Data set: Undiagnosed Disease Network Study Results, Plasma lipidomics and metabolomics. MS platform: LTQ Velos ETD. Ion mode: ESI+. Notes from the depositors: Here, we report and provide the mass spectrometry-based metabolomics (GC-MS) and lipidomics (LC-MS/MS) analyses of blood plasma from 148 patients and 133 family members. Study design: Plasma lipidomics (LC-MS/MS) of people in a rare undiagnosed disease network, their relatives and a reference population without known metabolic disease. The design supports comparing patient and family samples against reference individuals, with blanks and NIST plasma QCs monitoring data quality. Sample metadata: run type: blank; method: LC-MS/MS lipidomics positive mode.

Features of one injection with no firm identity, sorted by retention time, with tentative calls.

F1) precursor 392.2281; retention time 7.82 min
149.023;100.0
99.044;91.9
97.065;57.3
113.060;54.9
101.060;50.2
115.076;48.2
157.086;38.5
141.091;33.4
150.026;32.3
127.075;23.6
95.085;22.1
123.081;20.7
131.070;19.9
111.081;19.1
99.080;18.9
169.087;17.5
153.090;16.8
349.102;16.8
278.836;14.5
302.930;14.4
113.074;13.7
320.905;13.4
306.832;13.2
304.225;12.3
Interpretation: Tentative composition C18H34NO8+. This scan alone may not settle the call. (p = 0.75).
Assigned peaks: m/z 157.086 C8H13O3+; m/z 149.023 C8H5O3+; m/z 141.091 C8H13O2+; m/z 131.070 C6H11O3+; m/z 127.075 C7H11O2+; m/z 123.081 C8H11O+; m/z 115.076 C6H11O2+; m/z 113.060 C6H9O2+; m/z 111.081 C7H11O+; m/z 101.060 C5H9O2+; m/z 99.080 C6H11O+; m/z 99.044 C5H7O2+; m/z 97.065 C6H9O+; m/z 95.085 C7H11+

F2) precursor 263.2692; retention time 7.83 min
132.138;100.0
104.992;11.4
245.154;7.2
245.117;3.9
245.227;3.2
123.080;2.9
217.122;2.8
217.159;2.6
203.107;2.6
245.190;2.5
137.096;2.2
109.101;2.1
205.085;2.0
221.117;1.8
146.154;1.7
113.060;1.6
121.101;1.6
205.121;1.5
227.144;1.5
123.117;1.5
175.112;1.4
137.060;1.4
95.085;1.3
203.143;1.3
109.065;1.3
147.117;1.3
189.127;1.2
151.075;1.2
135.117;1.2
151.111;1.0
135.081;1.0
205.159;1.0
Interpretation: Tentative composition C14H35N2O2+. (p = 0.74).
Assigned peaks: m/z 132.138 C7H18NO+

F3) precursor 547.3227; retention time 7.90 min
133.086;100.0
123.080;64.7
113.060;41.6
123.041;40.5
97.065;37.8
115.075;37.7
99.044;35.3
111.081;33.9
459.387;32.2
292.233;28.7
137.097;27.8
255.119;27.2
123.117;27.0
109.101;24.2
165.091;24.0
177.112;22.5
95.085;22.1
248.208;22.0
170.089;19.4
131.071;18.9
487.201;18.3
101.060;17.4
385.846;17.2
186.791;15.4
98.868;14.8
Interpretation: By mass alone: 165.091 C10H13O2+, 133.086 C6H13O3+, 131.071 C6H11O3+, 123.117 C9H15+, 123.080 C8H11O+, 115.075 C6H11O2+, 113.060 C6H9O2+, 111.081 C7H11O+, 109.101 C8H13+, 101.060 C5H9O2+, 99.044 C5H7O2+, 97.065 C6H9O+, 95.085 C7H11+. Possible markers: 133.086 (polyethylene glycol unit).

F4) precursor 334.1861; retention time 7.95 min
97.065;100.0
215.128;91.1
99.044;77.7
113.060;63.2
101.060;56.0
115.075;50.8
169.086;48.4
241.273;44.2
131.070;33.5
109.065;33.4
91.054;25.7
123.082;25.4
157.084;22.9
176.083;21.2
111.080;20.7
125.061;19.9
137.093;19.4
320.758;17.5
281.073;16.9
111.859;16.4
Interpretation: Likely formula C15H24O7 ([M+NH4]+, ion C15H28NO7+). This scan alone may not settle the call. (p = 0.75).
Assigned peaks: m/z 215.128 C11H19O4+; m/z 176.083 C11H12O2+•; m/z 169.086 C9H13O3+; m/z 131.070 C6H11O3+; m/z 125.061 C7H9O2+; m/z 115.075 C6H11O2+; m/z 113.060 C6H9O2+; m/z 111.080 C7H11O+; m/z 109.065 C7H9O+; m/z 101.060 C5H9O2+; m/z 99.044 C5H7O2+; m/z 97.065 C6H9O+; m/z 91.054 C7H7+

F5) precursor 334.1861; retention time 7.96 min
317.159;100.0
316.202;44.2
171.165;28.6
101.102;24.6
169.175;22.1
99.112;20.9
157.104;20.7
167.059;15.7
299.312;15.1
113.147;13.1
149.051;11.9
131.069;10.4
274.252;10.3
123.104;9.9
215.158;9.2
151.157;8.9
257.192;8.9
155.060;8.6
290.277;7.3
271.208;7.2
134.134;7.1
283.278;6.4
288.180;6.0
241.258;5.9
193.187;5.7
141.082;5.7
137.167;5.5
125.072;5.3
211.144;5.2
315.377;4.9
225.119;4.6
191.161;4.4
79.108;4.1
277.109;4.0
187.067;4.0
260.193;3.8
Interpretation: The ion is C15H28NO7+. This scan alone may not settle the call. Much of the strong signal is not assigned to this ion.

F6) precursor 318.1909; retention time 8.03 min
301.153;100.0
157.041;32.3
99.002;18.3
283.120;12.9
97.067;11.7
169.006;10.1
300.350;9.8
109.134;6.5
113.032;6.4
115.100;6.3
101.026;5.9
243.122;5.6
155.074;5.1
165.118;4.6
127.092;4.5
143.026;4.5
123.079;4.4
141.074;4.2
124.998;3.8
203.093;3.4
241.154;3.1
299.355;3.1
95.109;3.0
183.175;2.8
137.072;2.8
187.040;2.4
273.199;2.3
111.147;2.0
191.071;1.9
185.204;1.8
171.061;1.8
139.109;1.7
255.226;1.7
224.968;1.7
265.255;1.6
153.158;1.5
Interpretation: The ion is C15H28NO6+. This scan alone may not settle the call.

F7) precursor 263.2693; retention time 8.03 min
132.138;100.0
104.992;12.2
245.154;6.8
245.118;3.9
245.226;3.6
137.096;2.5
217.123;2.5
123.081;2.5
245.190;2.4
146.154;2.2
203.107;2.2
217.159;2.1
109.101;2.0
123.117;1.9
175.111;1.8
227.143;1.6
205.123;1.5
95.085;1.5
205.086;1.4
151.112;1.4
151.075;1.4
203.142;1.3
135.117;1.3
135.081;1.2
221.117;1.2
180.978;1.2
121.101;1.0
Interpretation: Tentative composition C14H35N2O2+. (p = 0.74).
Assigned peaks: m/z 132.138 C7H18NO+

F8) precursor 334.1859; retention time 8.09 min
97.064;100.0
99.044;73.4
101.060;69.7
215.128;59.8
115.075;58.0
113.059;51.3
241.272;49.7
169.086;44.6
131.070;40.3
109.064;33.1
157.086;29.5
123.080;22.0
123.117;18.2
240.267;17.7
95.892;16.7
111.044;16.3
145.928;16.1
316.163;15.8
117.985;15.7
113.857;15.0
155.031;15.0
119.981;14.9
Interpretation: Likely formula C15H24O7 ([M+NH4]+, ion C15H28NO7+). This scan alone may not settle the call. (p = 0.75).
Assigned peaks: m/z 215.128 C11H19O4+; m/z 169.086 C9H13O3+; m/z 157.086 C8H13O3+; m/z 131.070 C6H11O3+; m/z 123.117 C9H15+; m/z 123.080 C8H11O+; m/z 115.075 C6H11O2+; m/z 113.059 C6H9O2+; m/z 111.044 C6H7O2+; m/z 109.064 C7H9O+; m/z 101.060 C5H9O2+; m/z 99.044 C5H7O2+; m/z 97.064 C6H9O+

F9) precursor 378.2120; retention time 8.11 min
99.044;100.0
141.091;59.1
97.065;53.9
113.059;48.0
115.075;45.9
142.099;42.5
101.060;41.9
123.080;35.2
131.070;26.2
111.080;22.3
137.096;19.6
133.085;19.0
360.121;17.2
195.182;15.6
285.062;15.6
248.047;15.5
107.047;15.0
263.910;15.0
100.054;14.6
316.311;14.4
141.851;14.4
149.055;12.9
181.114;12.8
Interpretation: Tentative composition C17H32NO8+. The call may need more than this one scan. (p = 0.72).
Assigned peaks: m/z 141.091 C8H13O2+; m/z 137.096 C9H13O+; m/z 133.085 C6H13O3+; m/z 131.070 C6H11O3+; m/z 123.080 C8H11O+; m/z 115.075 C6H11O2+; m/z 113.059 C6H9O2+; m/z 111.080 C7H11O+; m/z 101.060 C5H9O2+; m/z 99.044 C5H7O2+; m/z 97.065 C6H9O+

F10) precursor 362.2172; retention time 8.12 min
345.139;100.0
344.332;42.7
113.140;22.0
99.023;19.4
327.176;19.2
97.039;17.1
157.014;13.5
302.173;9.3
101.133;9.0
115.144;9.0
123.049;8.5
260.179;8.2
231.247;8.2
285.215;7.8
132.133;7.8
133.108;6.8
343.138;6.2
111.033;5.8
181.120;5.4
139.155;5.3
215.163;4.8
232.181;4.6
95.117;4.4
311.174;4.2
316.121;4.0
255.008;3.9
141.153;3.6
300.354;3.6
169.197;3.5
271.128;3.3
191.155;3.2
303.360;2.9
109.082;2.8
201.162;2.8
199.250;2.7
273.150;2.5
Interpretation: The ion is C17H32NO7+. This scan alone may not settle the call. Much of the strong signal is not assigned to this ion.

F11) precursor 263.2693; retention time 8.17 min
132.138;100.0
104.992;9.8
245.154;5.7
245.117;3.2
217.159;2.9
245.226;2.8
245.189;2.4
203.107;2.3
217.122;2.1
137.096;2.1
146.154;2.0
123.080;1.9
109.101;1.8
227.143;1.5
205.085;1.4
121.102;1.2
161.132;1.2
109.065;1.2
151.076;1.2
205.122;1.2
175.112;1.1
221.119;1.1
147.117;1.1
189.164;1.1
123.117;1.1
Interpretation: Tentative composition C14H35N2O2+. (p = 0.74).
Assigned peaks: m/z 132.138 C7H18NO+

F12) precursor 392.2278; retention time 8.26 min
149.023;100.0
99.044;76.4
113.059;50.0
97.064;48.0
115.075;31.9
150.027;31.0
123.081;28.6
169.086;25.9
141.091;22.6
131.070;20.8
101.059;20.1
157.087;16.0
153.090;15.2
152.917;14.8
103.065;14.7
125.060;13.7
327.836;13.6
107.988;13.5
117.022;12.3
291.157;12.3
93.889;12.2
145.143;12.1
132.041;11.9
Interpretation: Tentative composition C18H34NO8+. This scan alone may not settle the call. (p = 0.71).
Assigned peaks: m/z 169.086 C9H13O3+; m/z 149.023 C8H5O3+; m/z 141.091 C8H13O2+; m/z 131.070 C6H11O3+; m/z 125.060 C7H9O2+; m/z 123.081 C8H11O+; m/z 115.075 C6H11O2+; m/z 113.059 C6H9O2+; m/z 101.059 C5H9O2+; m/z 99.044 C5H7O2+; m/z 97.064 C6H9O+

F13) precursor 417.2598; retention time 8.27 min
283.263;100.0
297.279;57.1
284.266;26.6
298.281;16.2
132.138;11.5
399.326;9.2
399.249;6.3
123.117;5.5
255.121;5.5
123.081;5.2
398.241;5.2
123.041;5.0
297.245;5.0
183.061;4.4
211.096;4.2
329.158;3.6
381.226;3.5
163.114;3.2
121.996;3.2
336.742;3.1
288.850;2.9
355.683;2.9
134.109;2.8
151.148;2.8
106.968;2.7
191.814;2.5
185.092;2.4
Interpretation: Ranked ion formulas (unconfirmed): C20H37N2O7+, score 0.71. The first would be C20H36N2O7 as [M+H]+. Assuming C20H37N2O7+: assigned ions: 399.249 C20H35N2O6+, 297.279 C19H37O2+, 283.263 C18H35O2+, 211.096 C11H15O4+, 183.061 C4H11N2O6+, 132.138 C7H18NO+, 123.117 C9H15+, 123.081 C8H11O+.

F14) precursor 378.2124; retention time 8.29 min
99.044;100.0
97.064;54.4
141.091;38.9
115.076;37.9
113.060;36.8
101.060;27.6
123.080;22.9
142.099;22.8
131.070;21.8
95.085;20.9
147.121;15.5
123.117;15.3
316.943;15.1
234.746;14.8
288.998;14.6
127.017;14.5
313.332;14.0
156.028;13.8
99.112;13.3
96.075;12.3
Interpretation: Tentative composition C17H32NO8+. The call may need more than this one scan. (p = 0.71).
Assigned peaks: m/z 141.091 C8H13O2+; m/z 131.070 C6H11O3+; m/z 123.117 C9H15+; m/z 123.080 C8H11O+; m/z 115.076 C6H11O2+; m/z 113.060 C6H9O2+; m/z 101.060 C5H9O2+; m/z 99.044 C5H7O2+; m/z 97.064 C6H9O+; m/z 95.085 C7H11+

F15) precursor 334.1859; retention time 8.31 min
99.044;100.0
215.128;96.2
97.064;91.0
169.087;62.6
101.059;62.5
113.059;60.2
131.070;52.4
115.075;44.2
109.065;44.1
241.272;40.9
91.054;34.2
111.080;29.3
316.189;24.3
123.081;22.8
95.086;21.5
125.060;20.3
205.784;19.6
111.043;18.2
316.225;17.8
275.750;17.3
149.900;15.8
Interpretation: Tentative composition C15H28NO7+. The call may need more than this one scan. (p = 0.82).
Assigned peaks: m/z 215.128 C11H19O4+; m/z 169.087 C9H13O3+; m/z 131.070 C6H11O3+; m/z 125.060 C7H9O2+; m/z 123.081 C8H11O+; m/z 115.075 C6H11O2+; m/z 113.059 C6H9O2+; m/z 111.080 C7H11O+; m/z 111.043 C6H7O2+; m/z 109.065 C7H9O+; m/z 101.059 C5H9O2+; m/z 99.044 C5H7O2+; m/z 97.064 C6H9O+; m/z 95.086 C7H11+; m/z 91.054 C7H7+

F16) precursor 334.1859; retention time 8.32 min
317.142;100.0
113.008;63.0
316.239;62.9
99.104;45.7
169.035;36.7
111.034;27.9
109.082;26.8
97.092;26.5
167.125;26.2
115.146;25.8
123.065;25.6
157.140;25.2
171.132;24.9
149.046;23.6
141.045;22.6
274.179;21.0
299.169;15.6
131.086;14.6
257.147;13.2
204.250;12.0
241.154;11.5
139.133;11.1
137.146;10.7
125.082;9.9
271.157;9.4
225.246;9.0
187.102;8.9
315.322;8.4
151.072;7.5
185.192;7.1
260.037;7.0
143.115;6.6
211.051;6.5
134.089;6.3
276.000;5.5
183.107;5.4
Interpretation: By mass alone: 149.046 C6H5N4O+, 141.045 C9H5N2+, 131.086 C10H11+, 125.082 C5H9N4+, 123.065 C4H11O4+.
